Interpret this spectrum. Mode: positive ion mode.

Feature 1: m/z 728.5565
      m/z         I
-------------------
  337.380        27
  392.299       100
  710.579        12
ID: Ion formula probably C41H79NO7P+. Retention 1312 s.

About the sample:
Sample origin: Homo sapiens
Material: plasma
Extract: modified Folch chloroform/methanol
Method: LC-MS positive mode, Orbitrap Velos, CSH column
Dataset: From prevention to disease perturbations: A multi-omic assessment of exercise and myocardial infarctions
